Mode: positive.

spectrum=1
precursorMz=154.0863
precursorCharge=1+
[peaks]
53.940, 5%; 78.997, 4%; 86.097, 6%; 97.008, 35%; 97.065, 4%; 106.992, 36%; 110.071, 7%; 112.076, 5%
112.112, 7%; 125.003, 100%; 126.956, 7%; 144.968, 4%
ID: Ion formula probably C8H12NO2+. Some main peaks are unassigned, so the spectrum may be mixed. RT = 1.3 min

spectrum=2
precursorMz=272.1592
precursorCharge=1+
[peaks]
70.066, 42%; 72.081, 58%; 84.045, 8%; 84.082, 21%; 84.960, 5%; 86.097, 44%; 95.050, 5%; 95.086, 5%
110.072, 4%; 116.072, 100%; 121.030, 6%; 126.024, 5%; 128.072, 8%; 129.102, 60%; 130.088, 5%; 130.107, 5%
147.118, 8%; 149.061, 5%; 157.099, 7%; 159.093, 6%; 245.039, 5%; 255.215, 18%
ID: C12H22N3O4+; most likely C12H21N3O4 as [M+H]+. No structure assigned. A better scan would help confirm this. RT = 1.2 min.
Structure candidates for C12H21N3O4 [M+H]+, most likely first: 0.08 Val-Gly-Pro, CC(C)C(N)C(=O)NCC(=O)N1CCCC1C(=O)O; 0.07 Gly-Val-Pro, CC(C)C(NC(=O)CN)C(=O)N1CCCC1C(=O)O; 0.85 not listed

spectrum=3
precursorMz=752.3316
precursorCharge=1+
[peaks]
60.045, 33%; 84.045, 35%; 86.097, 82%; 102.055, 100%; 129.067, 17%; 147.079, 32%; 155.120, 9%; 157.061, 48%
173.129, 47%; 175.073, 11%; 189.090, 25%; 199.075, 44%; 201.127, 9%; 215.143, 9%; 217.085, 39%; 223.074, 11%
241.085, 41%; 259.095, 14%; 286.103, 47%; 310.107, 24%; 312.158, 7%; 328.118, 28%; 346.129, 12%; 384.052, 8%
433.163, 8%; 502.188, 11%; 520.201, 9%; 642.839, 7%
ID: Ion formula probably C29H50N7O16+. RT = 1.3 min

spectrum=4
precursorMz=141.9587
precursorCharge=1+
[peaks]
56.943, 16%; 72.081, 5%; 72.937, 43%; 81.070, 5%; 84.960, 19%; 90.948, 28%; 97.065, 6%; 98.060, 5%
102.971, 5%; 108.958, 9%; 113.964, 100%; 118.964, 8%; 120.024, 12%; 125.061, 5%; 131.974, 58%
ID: Reads as inorganic or metal-containing ion. RT = 1.2 min

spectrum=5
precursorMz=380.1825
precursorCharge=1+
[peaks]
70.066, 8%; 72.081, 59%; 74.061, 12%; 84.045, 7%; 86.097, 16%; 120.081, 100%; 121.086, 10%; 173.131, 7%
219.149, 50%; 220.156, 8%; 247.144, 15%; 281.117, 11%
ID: Tentatively Val-Phe-Asp, CC(C)C(N)C(=O)NC(Cc1ccccc1)C(=O)NC(CC(=O)O)C(=O)O or a related isomer (C18H25N3O6, [M+H]+). Class: Polypeptides. RT = 1.4 min.
Structure candidates for C18H25N3O6 [M+H]+, most likely first: 0.62 Val-Phe-Asp, CC(C)C(N)C(=O)NC(Cc1ccccc1)C(=O)NC(CC(=O)O)C(=O)O; 0.38 not listed

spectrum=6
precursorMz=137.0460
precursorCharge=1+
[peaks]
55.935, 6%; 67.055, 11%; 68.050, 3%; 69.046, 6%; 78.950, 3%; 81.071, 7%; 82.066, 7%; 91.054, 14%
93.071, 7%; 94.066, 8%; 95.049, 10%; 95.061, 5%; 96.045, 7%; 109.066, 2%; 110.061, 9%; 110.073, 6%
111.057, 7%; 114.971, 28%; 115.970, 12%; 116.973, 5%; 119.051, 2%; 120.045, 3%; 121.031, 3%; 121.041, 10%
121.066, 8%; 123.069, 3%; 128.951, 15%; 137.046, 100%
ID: Ion formula probably C5H5N4O+. A better scan would help confirm this. RT = 1.4 min

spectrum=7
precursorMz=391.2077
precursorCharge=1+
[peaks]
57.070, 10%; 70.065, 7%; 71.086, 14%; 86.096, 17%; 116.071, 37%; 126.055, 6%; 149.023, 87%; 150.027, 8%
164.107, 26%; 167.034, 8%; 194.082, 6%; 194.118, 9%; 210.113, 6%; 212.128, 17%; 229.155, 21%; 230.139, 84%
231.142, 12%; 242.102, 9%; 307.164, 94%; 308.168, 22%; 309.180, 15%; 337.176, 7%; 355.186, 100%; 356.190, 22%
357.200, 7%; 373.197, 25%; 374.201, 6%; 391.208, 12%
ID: Precursor loses H2O to 373.197, 2 H2O to 355.186, C6H10O5 to 229.155. C17H31N2O8+; most likely C17H30N2O8 as [M+H]+. No structure assigned. Class: Carboxylic acids and derivatives. A better scan would help confirm this. RT = 1.3 min

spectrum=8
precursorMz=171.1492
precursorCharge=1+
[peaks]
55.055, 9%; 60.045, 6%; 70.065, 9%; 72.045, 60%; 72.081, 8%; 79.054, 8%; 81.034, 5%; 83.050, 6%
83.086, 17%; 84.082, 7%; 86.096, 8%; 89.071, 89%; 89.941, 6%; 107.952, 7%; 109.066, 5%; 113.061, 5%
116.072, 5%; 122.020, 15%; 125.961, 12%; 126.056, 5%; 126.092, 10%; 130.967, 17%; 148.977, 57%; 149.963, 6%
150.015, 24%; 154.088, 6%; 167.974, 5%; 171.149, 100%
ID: Precursor loses C2H7N to 126.092. Tentatively 3-Cyclohexyl-1,1-dimethylurea, CN(C)C(=O)NC1CCCCC1 (C9H18N2O, [M+H]+). RT = 1.2 min.
Structure candidates for C9H18N2O [M+H]+, most likely first: 0.59 3-Cyclohexyl-1,1-dimethylurea, CN(C)C(=O)NC1CCCCC1; 0.41 not listed

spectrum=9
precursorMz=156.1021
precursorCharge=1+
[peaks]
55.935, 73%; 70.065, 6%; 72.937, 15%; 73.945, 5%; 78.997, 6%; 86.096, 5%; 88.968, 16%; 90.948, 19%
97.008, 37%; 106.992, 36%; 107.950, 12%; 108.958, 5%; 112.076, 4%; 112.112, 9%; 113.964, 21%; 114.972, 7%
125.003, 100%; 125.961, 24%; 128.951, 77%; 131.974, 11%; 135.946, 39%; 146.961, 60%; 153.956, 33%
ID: Ion formula probably C8H14NO2+. Some main peaks are unassigned, so the spectrum may be mixed. RT = 1.3 min

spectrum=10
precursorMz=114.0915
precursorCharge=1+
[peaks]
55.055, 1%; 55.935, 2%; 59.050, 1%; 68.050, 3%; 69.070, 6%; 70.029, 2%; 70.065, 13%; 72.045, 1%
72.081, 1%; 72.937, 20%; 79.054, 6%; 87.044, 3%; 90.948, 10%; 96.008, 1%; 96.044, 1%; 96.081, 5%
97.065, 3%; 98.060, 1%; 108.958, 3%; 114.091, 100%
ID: Precursor loses H2O to 96.081, H2O + NH3 to 79.054, CH3NO to 69.070, C2H6O to 68.050. Composition C6H12NO+; not identified further. RT = 1.3 min

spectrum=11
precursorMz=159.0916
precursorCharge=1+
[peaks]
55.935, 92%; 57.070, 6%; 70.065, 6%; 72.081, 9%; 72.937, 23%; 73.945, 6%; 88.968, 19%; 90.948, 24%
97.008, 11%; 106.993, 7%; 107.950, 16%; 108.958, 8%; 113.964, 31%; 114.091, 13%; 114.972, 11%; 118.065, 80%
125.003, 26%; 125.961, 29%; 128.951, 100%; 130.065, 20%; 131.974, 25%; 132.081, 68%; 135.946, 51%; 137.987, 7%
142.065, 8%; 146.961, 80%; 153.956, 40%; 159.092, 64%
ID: Precursor loses HCN to 132.081. Composition C10H11N2+; not identified further. Some main peaks are unassigned, so the spectrum may be mixed. RT = 1.2 min

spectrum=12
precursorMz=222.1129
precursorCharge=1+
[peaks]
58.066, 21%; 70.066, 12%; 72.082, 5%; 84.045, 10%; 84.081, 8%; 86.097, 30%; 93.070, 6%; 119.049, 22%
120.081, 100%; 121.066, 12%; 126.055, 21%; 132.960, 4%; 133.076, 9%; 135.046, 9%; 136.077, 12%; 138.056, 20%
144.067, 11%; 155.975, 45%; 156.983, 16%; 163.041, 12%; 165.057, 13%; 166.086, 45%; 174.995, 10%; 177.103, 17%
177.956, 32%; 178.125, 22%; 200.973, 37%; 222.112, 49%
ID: Precursor loses C6H6 to 144.067. C12H16NO3+; most likely C12H15NO3 as [M+H]+. No structure assigned. RT = 1.2 min.
Structure candidates for C12H15NO3 [M+H]+, most likely first: 0.16 3-phenyl-2-(propanoylamino)propanoic acid, CCC(=O)NC(Cc1ccccc1)C(=O)O; 0.84 not listed

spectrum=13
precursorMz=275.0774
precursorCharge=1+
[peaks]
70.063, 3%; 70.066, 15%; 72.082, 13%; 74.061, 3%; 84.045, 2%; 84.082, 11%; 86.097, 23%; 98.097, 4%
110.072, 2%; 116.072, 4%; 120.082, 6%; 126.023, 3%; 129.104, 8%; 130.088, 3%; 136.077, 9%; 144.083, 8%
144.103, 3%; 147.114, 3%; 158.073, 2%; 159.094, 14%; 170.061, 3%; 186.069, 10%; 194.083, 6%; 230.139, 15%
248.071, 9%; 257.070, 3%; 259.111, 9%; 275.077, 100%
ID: By mass alone: 86.097 C5H12N+, 72.082 C4H10N+, 70.066 C4H8N+. Commonly read as 86.097 (leucine or isoleucine immonium), 70.066 (proline immonium), though other structures fit. No confident formula. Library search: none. RT = 1.4 min

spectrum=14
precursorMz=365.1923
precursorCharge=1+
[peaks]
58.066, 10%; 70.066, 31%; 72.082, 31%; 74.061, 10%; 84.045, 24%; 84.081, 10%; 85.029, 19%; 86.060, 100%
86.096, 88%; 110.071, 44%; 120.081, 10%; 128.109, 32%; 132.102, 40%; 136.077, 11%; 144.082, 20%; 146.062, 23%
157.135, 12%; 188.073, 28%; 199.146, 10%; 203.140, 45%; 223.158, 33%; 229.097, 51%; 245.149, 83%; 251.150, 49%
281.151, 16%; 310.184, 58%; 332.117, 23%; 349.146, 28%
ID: Precursor loses C6H10O5 to 203.140. C15H29N2O8+; most likely C15H28N2O8 as [M+H]+. No structure assigned. Class: Carboxylic acids and derivatives. A better scan would help confirm this. RT = 1.2 min

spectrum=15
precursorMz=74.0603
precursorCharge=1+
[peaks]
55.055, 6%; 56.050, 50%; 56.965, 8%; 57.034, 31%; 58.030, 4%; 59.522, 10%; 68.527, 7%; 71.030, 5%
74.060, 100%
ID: Precursor loses NH3 to 57.034, H2O to 56.050. C3H8NO+; most likely C3H7NO as [M+H]+. No structure assigned. RT = 1.2 min.
Structure candidates for C3H7NO [M+H]+, most likely first: 0.27 Aminoacetone, CC(=O)CN; 0.04 Propanamide, CCC(N)=O; 0.03 3-Aminopropanal, NCCC=O; 0.66 not listed

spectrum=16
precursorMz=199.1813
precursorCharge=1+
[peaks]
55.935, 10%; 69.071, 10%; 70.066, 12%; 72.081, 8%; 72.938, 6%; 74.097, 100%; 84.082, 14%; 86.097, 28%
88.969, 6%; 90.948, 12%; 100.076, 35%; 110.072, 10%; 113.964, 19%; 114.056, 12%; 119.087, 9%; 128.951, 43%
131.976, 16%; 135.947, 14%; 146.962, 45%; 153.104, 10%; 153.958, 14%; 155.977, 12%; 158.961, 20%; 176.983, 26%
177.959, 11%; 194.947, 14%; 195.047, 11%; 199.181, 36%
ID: C11H23N2O+; most likely C11H22N2O as [M+H]+. No structure assigned. Some main peaks are unassigned, so the spectrum may be mixed. RT = 1.3 min

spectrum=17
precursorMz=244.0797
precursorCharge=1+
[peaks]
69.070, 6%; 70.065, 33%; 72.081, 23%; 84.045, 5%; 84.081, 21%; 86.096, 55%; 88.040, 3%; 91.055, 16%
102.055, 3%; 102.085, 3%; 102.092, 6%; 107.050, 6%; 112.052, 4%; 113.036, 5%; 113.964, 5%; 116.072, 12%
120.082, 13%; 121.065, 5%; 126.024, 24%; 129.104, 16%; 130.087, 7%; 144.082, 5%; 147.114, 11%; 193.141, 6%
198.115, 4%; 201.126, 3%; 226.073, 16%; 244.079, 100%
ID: Tentatively N-acetylglucosamine, CC(=O)NC1C(O)OC(CO)C(O)C1O or a related isomer (C8H15NO6, [M+Na]+). Another ion of the same compound would help confirm this. RT = 1.3 min

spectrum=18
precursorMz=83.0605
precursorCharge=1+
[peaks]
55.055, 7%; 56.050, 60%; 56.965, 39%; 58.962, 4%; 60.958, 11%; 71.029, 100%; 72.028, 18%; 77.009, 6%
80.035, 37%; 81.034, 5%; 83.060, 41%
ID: Precursor loses HCN to 56.050. Ion formula probably C4H7N2+. The call may need more than this one scan. Some main peaks are unassigned, so the spectrum may be mixed. RT = 1.4 min

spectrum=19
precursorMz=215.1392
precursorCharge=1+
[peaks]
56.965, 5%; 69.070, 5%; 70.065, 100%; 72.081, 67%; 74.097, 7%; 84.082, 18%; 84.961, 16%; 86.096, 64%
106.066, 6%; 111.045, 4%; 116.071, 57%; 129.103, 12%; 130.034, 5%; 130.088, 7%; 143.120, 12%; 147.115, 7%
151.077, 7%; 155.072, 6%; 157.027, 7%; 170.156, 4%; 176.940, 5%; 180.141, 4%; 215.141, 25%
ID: Precursor loses C5H7NO3 to 86.096. Composition C10H19N2O3+; not identified further. Class: Carboxylic acids and derivatives. A better scan would help confirm this. RT = 1.2 min

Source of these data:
Species: Mus musculus
Instrument: Q-Exactive
Preparation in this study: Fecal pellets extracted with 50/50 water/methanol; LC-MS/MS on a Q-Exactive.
Sample metadata: cage: 1; medium: high-fat diet; material: feces; setting: In chamber; time: collection 15; genotype: LDLR knockout; extract: 50/50 water/methanol; latitude and longitude as deposited: 32.84 N, 117.26 W; treatment: intermittent hypoxia (IHH); dose: 8 weeks
Title: Mouse Fecal Metabolites
Repository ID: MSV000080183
